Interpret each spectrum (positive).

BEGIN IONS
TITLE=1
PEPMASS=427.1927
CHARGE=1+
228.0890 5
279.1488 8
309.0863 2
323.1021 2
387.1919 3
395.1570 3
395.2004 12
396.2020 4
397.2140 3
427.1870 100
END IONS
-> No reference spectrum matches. No confident formula. Retention time: 19.1 min.

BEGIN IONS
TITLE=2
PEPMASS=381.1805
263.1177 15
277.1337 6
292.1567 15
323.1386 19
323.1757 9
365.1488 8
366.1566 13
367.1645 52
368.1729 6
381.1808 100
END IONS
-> Ion C22H25N2O4+, likely [M+H]+ of C22H24N2O4; structure open. (p = 0.83). Retention time: 19.1 min.
Fragment ions: 263.1177: C17H15N2O+; 277.1337: C18H17N2O+; 292.1567: C19H20N2O+•; 323.1386: C19H19N2O3+ (C3H6O lost); 323.1757: C20H23N2O2+ (C2H2O2 lost); 365.1488: C21H21N2O4+ (CH4 lost); 366.1566: C21H22N2O4+•; 367.1645: C21H23N2O4+ (CH2 lost); 368.1729: C21H24N2O4+•; 381.1808: C22H25N2O4+ precursor
Candidates for C22H24N2O4 [M+H]+, with the chance of each: CCC1CN2CCc3c([nH]c4cccc(OC)c34)C2=CC1=C(C=O)C(=O)OC: 0.19; COC(=O)C1=COC(C)C2CN3CC=c4c([nH]c5cc(OC)ccc45)=C3CC12: 0.08; something else: 0.73

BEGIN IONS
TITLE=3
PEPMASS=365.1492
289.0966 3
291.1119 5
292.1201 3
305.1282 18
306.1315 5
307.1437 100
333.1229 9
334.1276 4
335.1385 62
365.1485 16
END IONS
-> Ion formula probably C21H21N2O4+. (p = 0.62). Retention time: 19.2 min.
Fragment ions: 291.1119: C18H15N2O2+ (C3H6O2 lost); 305.1282: C19H17N2O2+ (C2H4O2 lost); 307.1437: C19H19N2O2+ (C2H2O2 lost); 333.1229: C20H17N2O3+ (CH4O lost); 335.1385: C20H19N2O3+ (CH2O lost); 365.1485: C21H21N2O4+ precursor

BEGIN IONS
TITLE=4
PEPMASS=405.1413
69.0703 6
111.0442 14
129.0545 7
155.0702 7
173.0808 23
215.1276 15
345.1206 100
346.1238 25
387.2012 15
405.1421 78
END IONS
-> Ion formula probably C21H22N2NaO5+. (p = 0.65). Retention time: 19.2 min.
Fragment ions: 69.0703: C5H9+; 111.0442: C6H7O2+; 129.0545: C6H9O3+; 155.0702: C8H11O3+; 173.0808: C8H13O4+; 345.1206: C19H18N2NaO3+ (C2H4O2 lost); 405.1421: C21H22N2NaO5+ precursor

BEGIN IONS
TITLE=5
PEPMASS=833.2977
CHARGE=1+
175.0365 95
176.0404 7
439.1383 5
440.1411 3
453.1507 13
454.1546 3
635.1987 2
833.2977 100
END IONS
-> Ion C42H50NaO16+, likely [M+Na]+ of C42H50O16; structure open. (p = 0.84). Retention time: 19.2 min.
Fragment ions: 175.0365: C8H8NaO3+; 833.2977: C42H50NaO16+ precursor
Candidates for C42H50O16 [M+Na]+, with the chance of each: COc1cc(C(O)C(CO)Oc2c(OC)cc(C3OCC4C(c5cc(OC)c(OC(CO)C(O)c6ccc(O)c(OC)c6)c(OC)c5)OCC34)cc2OC)ccc1O: 0.22; COc1cc(C(O)C(CO)Oc2ccc(C(O)C(CO)Oc3c(OC)cc(C4OCC5C(c6cc(OC)c(O)c(OC)c6)OCC45)cc3OC)cc2OC)ccc1O: 0.06; COc1cc(C(O)C(CO)Oc2c(OC)cc(C(O)C(CO)Oc3c(OC)cc(C4Oc5c(OC)cc(C=CCO)cc5C4CO)cc3OC)cc2OC)ccc1O: 0.05; COc1cc(C(O)C(CO)Oc2c(OC)cc(C3OCC4C(c5cc(OC)c(OC(CO)C(O)c6cccc(O)c6OC)c(OC)c5)OCC34)cc2OC)ccc1O: 0.04; something else: 0.63

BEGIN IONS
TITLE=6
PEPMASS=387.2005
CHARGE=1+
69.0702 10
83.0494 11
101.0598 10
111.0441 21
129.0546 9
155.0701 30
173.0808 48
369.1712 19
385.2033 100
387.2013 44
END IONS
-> Ion formula probably C19H31O8+. This scan alone may not settle the call. Retention time: 19.2 min.

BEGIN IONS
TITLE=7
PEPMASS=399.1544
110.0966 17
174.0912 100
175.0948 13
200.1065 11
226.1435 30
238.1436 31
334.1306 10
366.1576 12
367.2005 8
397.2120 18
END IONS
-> Ion formula probably C21H23N2O6+. (p = 0.72). Retention time: 19.2 min.
Fragment ions: 110.0966: C7H12N+; 174.0912: C11H12NO+; 200.1065: C13H14NO+

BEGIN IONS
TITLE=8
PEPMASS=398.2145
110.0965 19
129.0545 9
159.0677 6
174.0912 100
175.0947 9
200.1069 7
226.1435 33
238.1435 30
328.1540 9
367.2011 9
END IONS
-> Ion C23H29N2O4+, likely [M+H]+ of C23H28N2O4; structure open. The selected precursor is its M+1 isotope peak. (p = 0.81). Retention time: 19.2 min.

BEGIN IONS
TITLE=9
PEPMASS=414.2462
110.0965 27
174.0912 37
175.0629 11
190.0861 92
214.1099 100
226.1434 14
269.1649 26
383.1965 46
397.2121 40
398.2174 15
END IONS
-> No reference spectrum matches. No confident formula. Fragments with one fitting formula: 110.0965 C7H12N+. Retention time: 19.3 min.

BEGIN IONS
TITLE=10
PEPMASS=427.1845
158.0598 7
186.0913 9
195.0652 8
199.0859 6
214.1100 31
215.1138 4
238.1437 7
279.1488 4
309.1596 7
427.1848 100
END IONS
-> Probably not a sample metabolite as such: calcium adduct ion, CaC17H31N4O6+. (p = 0.56). Retention time: 19.3 min.

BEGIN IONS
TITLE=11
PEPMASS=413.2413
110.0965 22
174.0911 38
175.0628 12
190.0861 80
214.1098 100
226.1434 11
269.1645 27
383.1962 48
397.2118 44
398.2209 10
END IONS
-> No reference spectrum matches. Ranked ion formulas (unconfirmed): C24H33N2O4+ (94% of fragment height). Fragments with one fitting formula: 110.0965 C7H12N+. Retention time: 19.3 min.

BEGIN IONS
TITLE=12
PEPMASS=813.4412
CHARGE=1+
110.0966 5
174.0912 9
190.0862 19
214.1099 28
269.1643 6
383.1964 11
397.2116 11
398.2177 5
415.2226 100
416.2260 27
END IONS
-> Tentatively CCC1CN2CCc3c([nH]c4c(C56CCN7CC(CC)C(C(=COC)C(=O)OC)CC(O)C75Nc5cccc(OC)c56)ccc(OC)c34)C2CC1C(=COC)C(=O)OC or a related isomer (C46H60N4O9, [M+H]+). (p = 0.51). Retention time: 19.3 min.
Fragment ions: 110.0966: C7H12N+; 174.0912: C11H12NO+; 190.0862: C11H12NO2+; 214.1099: C13H14N2O+•; 269.1643: C17H21N2O+; 383.1964: C22H27N2O4+; 397.2116: C23H29N2O4+; 415.2226: C23H31N2O5+

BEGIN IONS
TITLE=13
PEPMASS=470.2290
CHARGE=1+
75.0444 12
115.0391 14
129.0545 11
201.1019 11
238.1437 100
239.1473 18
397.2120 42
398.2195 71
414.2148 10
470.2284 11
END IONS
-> Ion formula probably C25H32N3O6+. (p = 0.88). Retention time: 19.3 min.
Fragment ions: 75.0444: C3H7O2+; 115.0391: C5H7O3+; 129.0545: C6H9O3+; 201.1019: C12H13N2O+; 238.1437: C13H20NO3+; 397.2120: C23H29N2O4+ (C2H3NO2 lost); 398.2195: C23H30N2O4+•; 414.2148: C23H30N2O5+•; 470.2284: C25H32N3O6+ precursor

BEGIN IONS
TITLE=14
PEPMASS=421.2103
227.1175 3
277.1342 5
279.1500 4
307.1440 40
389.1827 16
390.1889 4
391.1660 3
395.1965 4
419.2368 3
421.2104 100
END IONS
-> [M+Na]+ of C23H30N2O4, probably Mitragynine, CCC1CN2CCc3c([nH]c4cccc(OC)c34)C2CC1C(=COC)C(=O)OC. This ion alone may not settle the call. (p = 0.83). Retention time: 19.3 min.
Fragment ions: 227.1175: C14H15N2O+; 277.1342: C18H17N2O+; 279.1500: C18H19N2O+; 389.1827: C22H26N2NaO3+ (CH4O lost); 421.2104: C23H30N2NaO4+ precursor

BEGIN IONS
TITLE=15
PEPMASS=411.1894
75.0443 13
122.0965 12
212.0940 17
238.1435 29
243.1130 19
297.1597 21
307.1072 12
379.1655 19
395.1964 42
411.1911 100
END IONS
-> Ion formula probably C23H27N2O5+. This scan alone may not settle the call. (p = 0.77). Retention time: 19.4 min.
Fragment ions: 75.0443: C3H7O2+; 122.0965: C8H12N+; 212.0940: C13H12N2O+•; 238.1435: C13H20NO3+; 243.1130: C14H15N2O2+; 297.1597: C18H21N2O2+; 307.1072: C18H15N2O3+; 379.1655: C22H23N2O4+ (CH4O lost); 411.1911: C23H27N2O5+ precursor

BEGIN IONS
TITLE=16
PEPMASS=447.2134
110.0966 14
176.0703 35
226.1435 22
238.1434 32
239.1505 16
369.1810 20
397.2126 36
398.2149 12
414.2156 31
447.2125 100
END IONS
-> Ion formula probably C23H31N2O7+. This ion alone may not settle the call. (p = 0.61). Retention time: 19.4 min.
Fragment ions: 110.0966: C7H12N+; 176.0703: C10H10NO2+; 226.1435: C12H20NO3+; 238.1434: C13H20NO3+; 239.1505: C10H23O6+; 369.1810: C21H25N2O4+ (C2H6O3 lost); 447.2125: C23H31N2O7+ precursor

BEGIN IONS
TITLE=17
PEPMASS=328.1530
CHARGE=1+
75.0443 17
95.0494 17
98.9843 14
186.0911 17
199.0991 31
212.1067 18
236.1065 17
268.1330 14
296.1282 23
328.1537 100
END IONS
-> Ion C19H22NO4+, likely [M+H]+ of C19H21NO4; structure open. (p = 0.81). Retention time: 19.4 min.
Fragment ions: 75.0443: C3H7O2+; 95.0494: C6H7O+; 186.0911: C12H12NO+; 199.0991: C13H13NO+•; 212.1067: C14H14NO+; 236.1065: C16H14NO+ (C3H8O3 lost); 268.1330: C17H18NO2+ (C2H4O2 lost); 296.1282: C18H18NO3+ (CH4O lost); 328.1537: C19H22NO4+ precursor

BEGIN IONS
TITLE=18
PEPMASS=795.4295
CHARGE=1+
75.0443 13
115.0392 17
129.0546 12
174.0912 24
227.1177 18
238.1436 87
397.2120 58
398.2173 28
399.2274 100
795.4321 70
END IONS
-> Ion formula probably C46H59N4O8+. This ion alone may not settle the call. (p = 0.53). Retention time: 19.4 min.
Fragment ions: 75.0443: C3H7O2+; 115.0392: C5H7O3+; 129.0546: C6H9O3+; 174.0912: C11H12NO+; 227.1177: C14H15N2O+; 238.1436: C13H20NO3+; 397.2120: C23H29N2O4+; 399.2274: C23H31N2O4+; 795.4321: C46H59N4O8+ precursor

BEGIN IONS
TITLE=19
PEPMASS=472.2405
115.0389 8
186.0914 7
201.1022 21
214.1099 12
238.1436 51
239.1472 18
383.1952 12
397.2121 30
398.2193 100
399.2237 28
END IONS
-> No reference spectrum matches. No confident formula. Fragments with one fitting formula: 115.0389 C5H7O3+. Retention time: 19.4 min.

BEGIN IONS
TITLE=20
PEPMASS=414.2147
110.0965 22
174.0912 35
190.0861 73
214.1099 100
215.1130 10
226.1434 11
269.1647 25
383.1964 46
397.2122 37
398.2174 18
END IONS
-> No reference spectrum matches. No confident formula. Fragments with one fitting formula: 110.0965 C7H12N+. Retention time: 19.4 min.

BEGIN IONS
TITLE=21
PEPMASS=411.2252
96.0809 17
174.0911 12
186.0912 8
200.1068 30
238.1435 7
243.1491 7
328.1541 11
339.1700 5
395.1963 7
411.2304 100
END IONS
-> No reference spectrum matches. No confident formula. Fragments with one fitting formula: 96.0809 C6H10N+. Retention time: 19.5 min.

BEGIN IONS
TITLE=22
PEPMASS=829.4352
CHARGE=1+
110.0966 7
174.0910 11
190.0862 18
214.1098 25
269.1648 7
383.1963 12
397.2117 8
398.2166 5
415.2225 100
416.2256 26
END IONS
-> Ion formula probably C46H61N4O10+. This ion alone may not settle the call. (p = 0.62). Retention time: 19.5 min.
Fragment ions: 110.0966: C7H12N+; 174.0910: C11H12NO+; 190.0862: C11H12NO2+; 214.1098: C13H14N2O+•; 269.1648: C17H21N2O+; 383.1963: C22H27N2O4+; 397.2117: C23H29N2O4+; 398.2166: C20H32NO7+; 415.2225: C23H31N2O5+

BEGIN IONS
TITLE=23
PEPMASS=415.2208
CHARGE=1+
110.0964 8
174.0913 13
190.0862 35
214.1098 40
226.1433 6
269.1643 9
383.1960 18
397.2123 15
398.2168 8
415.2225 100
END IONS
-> [M+H]+ of C23H30N2O5; probably 7-Hydroxymitragynine, CCC1CN2CCC3(O)C(=Nc4cccc(OC)c43)C2CC1C(=COC)C(=O)OC or a near isomer. (p = 0.72). Retention time: 19.5 min.
Fragment ions: 110.0964: C7H12N+; 174.0913: C11H12NO+; 190.0862: C11H12NO2+; 214.1098: C13H14N2O+•; 226.1433: C12H20NO3+; 269.1643: C17H21N2O+; 383.1960: C22H27N2O4+ (CH4O lost); 397.2123: C23H29N2O4+ (H2O lost); 415.2225: C23H31N2O5+ precursor

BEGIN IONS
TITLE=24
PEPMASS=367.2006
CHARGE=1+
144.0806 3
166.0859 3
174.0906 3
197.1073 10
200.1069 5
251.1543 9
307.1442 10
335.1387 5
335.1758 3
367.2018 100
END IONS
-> Ion C22H27N2O3+, likely [M+H]+ of C22H26N2O3; structure open. (p = 0.80). Retention time: 19.5 min.
Fragment ions: 144.0806: C10H10N+; 166.0859: C9H12NO2+; 174.0906: C11H12NO+; 197.1073: C13H13N2+; 200.1069: C13H14NO+; 251.1543: C17H19N2+; 307.1442: C19H19N2O2+ (C3H8O lost); 335.1758: C21H23N2O2+ (CH4O lost); 367.2018: C22H27N2O3+ precursor

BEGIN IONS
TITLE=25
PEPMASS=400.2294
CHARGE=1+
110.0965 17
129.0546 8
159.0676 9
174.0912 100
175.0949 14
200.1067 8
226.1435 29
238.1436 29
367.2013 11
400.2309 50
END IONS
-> Tentatively Mitragynine, CCC1CN2CCc3c([nH]c4cccc(OC)c34)C2CC1C(=COC)C(=O)OC or a related isomer (C23H30N2O4, [M+H]+). The selected precursor is its M+1 isotope peak. (p = 0.51). Retention time: 19.5 min.

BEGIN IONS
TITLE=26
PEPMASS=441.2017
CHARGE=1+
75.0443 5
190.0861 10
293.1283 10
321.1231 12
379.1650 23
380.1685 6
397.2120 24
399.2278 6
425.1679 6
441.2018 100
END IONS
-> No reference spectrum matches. No confident formula. Mass differences fit CO2 to 397.2120. Fragments with one fitting formula: 75.0443 C3H7O2+. Retention time: 19.5 min.

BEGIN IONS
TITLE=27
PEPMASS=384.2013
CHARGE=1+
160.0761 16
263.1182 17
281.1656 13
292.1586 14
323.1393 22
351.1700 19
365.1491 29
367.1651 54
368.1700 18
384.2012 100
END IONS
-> Ion formula probably C22H27N2O4+. The selected precursor is its M+1 isotope peak. (p = 0.65). Retention time: 19.5 min.

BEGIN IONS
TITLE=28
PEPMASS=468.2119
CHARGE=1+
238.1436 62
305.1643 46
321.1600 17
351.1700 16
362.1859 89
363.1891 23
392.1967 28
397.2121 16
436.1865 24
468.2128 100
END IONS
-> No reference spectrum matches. No confident formula. Mass differences fit CH4O to 436.1865. Retention time: 19.5 min.

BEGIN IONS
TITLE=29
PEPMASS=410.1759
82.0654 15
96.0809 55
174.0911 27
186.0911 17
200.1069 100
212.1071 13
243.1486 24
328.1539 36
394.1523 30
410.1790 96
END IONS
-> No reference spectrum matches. No confident formula. Fragments with one fitting formula: 96.0809 C6H10N+, 82.0654 C5H8N+. Retention time: 19.5 min.

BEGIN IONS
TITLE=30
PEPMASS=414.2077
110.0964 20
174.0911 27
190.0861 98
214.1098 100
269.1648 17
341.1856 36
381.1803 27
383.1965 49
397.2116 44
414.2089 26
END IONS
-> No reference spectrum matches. No confident formula. Fragments with one fitting formula: 110.0964 C7H12N+. Retention time: 19.6 min.

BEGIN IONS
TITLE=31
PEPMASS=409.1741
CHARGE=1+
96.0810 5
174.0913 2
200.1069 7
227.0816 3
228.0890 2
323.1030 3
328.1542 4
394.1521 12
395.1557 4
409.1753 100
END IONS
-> Ion C23H25N2O5+, likely [M+H]+ of C23H24N2O5; structure open. (p = 0.71). Retention time: 19.6 min.
Fragment ions: 96.0810: C6H10N+; 174.0913: C11H12NO+; 200.1069: C13H14NO+; 227.0816: C13H11N2O2+; 228.0890: C13H12N2O2+•; 323.1030: C18H15N2O4+ (C5H10O lost); 328.1542: C19H22NO4+ (C4H3NO lost); 394.1521: C22H22N2O5+•; 409.1753: C23H25N2O5+ precursor
Candidates for C23H24N2O5 [M+H]+, with the chance of each: Bleekerine, COC(=O)C1=COC(C)C2C[n+]3ccc4c([n-]c5cc(OC)c(OC)cc54)c3CC12: 0.15; something else: 0.85

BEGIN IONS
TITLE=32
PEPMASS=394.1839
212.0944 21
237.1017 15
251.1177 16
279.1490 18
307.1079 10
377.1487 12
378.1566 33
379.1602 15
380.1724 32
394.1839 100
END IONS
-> Ion formula probably C23H25N2O4+. The selected precursor is its M+1 isotope peak. (p = 0.72). Retention time: 19.6 min.

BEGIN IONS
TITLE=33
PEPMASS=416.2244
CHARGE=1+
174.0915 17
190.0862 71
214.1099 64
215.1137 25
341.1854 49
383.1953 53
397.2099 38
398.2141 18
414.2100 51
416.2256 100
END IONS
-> Ion formula probably C23H31N2O5+. The selected precursor is its M+1 isotope peak. (p = 0.53). Retention time: 19.6 min.

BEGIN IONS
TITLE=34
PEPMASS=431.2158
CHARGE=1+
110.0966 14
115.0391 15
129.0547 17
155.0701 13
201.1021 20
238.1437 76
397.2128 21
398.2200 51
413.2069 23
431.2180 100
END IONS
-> Tentatively CCC1CN2CCC3(OO)C(=Nc4cccc(OC)c43)C2CC1C(=COC)C(=O)OC or a related isomer (C23H30N2O6, [M+H]+). Class: Corynanthean-type alkaloids. (p = 0.51). Retention time: 19.6 min.
Fragment ions: 110.0966: C7H12N+; 115.0391: C5H7O3+; 129.0547: C6H9O3+; 155.0701: C8H11O3+; 201.1021: C12H13N2O+; 238.1437: C13H20NO3+; 413.2069: C23H29N2O5+ (H2O lost); 431.2180: C23H31N2O6+ precursor
Candidates for C23H30N2O6 [M+H]+, with the chance of each: CCC1CN2CCC3(OO)C(=Nc4cccc(OC)c43)C2CC1C(=COC)C(=O)OC: 0.17; something else: 0.83

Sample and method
Source: Mitragyna speciosa
Instrument: Q Exactive Plus
Sample: method: positive mode, Q Exactive Plus; material: leaf; strain: red vein
Study: Mitragyna speciosa alkaloid fraction from MeOH crude extract
MassIVE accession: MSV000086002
